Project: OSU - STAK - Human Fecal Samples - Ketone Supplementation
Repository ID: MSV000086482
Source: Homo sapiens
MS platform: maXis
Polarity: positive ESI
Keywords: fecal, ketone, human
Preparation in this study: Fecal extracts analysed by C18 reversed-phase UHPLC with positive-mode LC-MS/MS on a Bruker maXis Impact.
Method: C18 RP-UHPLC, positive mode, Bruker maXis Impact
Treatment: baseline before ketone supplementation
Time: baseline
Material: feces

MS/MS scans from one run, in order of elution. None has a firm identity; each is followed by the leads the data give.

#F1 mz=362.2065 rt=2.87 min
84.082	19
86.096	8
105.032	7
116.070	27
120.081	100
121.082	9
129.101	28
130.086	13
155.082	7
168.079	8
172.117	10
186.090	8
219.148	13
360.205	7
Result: Ion C19H28N3O4+, likely [M+H]+ of C19H27N3O4; structure open.
Peak formulas, by exact mass: 86.096 C5H12N+; 116.070 C5H10NO2+; 120.081 C8H10N+; 129.101 C6H13N2O+; 130.086 C6H12NO2+; 155.082 C7H11N2O2+; 219.148 C13H19N2O+
Chance of each structure for C19H27N3O4 [M+H]+: 21% Phe-Val-Pro, CC(C)C(NC(=O)C(N)Cc1ccccc1)C(=O)N1CCCC1C(=O)O; 8% Val-Phe-Pro, CC(C)C(N)C(=O)NC(Cc1ccccc1)C(=O)N1CCCC1C(=O)O; 71% none of these

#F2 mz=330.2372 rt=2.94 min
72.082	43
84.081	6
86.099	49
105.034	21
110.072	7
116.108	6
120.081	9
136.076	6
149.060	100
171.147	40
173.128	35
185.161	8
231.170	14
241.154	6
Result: Composition C16H32N3O4+; not identified further. A better scan would help confirm this.

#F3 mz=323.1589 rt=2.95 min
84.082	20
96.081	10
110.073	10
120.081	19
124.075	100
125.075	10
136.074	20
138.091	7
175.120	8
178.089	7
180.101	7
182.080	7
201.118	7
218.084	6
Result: Tentative composition C16H23N2O5+.
Peak formulas, by exact mass: 96.081 C6H10N+; 120.081 C8H10N+; 124.075 C7H10NO+; 138.091 C8H12NO+; 180.101 C10H14NO2+; 182.080 C9H12NO3+

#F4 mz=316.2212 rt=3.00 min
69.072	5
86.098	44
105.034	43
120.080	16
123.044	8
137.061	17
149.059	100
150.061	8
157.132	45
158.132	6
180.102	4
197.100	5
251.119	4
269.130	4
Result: No confident formula. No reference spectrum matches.

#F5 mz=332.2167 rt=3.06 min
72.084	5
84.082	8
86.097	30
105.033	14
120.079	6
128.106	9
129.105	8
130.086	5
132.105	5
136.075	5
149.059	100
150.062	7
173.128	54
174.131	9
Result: Tentatively Ser-Leu-Ile, CCC(C)C(NC(=O)C(CC(C)C)NC(=O)C(N)CO)C(=O)O or a related isomer (C15H29N3O5, [M+H]+). Class: Carboxylic acids and derivatives.
Peak formulas, by exact mass: 105.033 C7H5O+; 128.106 C7H14NO+; 130.086 C6H12NO2+; 136.075 C8H10NO+; 149.059 C9H9O2+; 173.128 C8H17N2O2+
Chance of each structure for C15H29N3O5 [M+H]+: 15% Ser-Leu-Leu, CC(C)CC(NC(=O)C(CC(C)C)NC(=O)C(N)CO)C(=O)O; 5% Ser-Ile-Leu, CCC(C)C(NC(=O)C(N)CO)C(=O)NC(CC(C)C)C(=O)O; 4% Ser-Leu-Ile, CCC(C)C(NC(=O)C(CC(C)C)NC(=O)C(N)CO)C(=O)O; 4% Ser-Ile-Ile, CCC(C)C(NC(=O)C(NC(=O)C(N)CO)C(C)CC)C(=O)O; 72% none of these

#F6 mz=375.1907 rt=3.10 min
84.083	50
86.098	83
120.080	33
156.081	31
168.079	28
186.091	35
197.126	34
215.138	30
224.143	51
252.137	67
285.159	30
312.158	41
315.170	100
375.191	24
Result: Ion C20H27N2O5+, likely [M+H]+ of C20H26N2O5; structure open.
Peak formulas, by exact mass: 120.080 C8H10N+; 156.081 C11H10N+; 186.091 C12H12NO+; 215.138 C10H19N2O3+; 224.143 C16H18N+; 252.137 C17H18NO+; 285.159 C17H21N2O2+; 312.158 C19H22NO3+; 315.170 C18H23N2O3+; 375.191 C20H27N2O5+ (precursor)

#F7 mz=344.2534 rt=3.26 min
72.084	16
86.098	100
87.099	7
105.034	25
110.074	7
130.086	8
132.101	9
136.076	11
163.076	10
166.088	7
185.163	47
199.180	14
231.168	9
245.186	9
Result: Composition C17H34N3O4+; not identified further. A better scan would help confirm this. Much of the strong signal is not assigned to this ion.

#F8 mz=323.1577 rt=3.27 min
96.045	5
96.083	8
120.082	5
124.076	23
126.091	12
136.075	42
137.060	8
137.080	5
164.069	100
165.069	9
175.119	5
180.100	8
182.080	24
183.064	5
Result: Tentative composition C16H23N2O5+.
Peak formulas, by exact mass: 96.045 C5H6NO+; 124.076 C7H10NO+; 126.091 C7H12NO+; 136.075 C8H10NO+; 137.060 C8H9O2+; 164.069 C9H10NO2+; 165.069 C13H9+; 182.080 C9H12NO3+

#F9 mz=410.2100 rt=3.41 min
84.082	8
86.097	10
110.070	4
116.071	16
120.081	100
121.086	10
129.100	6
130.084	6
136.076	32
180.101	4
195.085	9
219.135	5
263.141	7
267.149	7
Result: Fragments with one fitting formula: 136.076 C8H10NO+, 120.081 C8H10N+, 116.071 C5H10NO2+. No confident formula. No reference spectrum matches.

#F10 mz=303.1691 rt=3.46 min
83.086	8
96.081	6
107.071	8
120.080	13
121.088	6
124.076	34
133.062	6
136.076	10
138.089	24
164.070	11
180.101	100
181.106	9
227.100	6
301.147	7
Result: Tentative composition C17H23N2O3+. A better scan would help confirm this.
Peak formulas, by exact mass: 83.086 C6H11+; 96.081 C6H10N+; 120.080 C8H10N+; 136.076 C8H10NO+; 164.070 C9H10NO2+; 180.101 C10H14NO2+

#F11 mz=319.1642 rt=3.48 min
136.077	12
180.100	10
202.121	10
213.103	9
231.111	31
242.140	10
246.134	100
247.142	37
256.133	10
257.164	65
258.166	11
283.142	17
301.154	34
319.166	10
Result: Ion C17H23N2O4+, likely [M+H]+ of C17H22N2O4; structure open.
Peak formulas, by exact mass: 246.134 C14H18N2O2+•; 256.133 C16H18NO2+; 257.164 C16H21N2O+; 301.154 C17H21N2O3+; 319.166 C17H23N2O4+ (precursor)

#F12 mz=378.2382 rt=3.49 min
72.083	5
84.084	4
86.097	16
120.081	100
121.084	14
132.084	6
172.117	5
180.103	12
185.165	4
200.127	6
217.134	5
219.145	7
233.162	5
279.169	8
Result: Tentatively Phe-Leu-Val, CC(C)CC(NC(=O)C(N)Cc1ccccc1)C(=O)NC(C(=O)O)C(C)C or a related isomer (C20H31N3O4, [M+H]+).
Peak formulas, by exact mass: 86.097 C5H12N+; 120.081 C8H10N+; 200.127 C10H18NO3+; 279.169 C15H23N2O3+

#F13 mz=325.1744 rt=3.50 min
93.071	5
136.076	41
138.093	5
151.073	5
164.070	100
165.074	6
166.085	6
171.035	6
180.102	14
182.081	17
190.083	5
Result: Tentative composition C16H25N2O5+. This ion alone may not settle the call.
Peak formulas, by exact mass: 136.076 C8H10NO+; 164.070 C9H10NO2+; 166.085 C9H12NO2+; 180.102 C10H14NO2+; 182.081 C9H12NO3+

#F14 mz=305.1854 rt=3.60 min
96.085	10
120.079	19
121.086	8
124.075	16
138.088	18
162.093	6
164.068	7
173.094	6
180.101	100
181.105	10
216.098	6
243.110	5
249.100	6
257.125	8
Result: Composition C17H25N2O3+; not identified further. A better scan would help confirm this.
Peak formulas, by exact mass: 121.086 C5H13O3+; 124.075 C7H10NO+; 180.101 C10H14NO2+

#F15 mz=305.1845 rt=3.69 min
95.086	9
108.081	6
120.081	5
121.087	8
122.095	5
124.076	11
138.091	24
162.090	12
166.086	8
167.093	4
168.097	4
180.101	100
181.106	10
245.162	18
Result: Ion C17H25N2O3+, likely [M+H]+ of C17H24N2O3; structure open. A better scan would help confirm this.
Peak formulas, by exact mass: 108.081 C7H10N+; 120.081 C8H10N+; 124.076 C7H10NO+; 138.091 C8H12NO+; 162.090 C10H12NO+; 166.086 C9H12NO2+; 180.101 C10H14NO2+
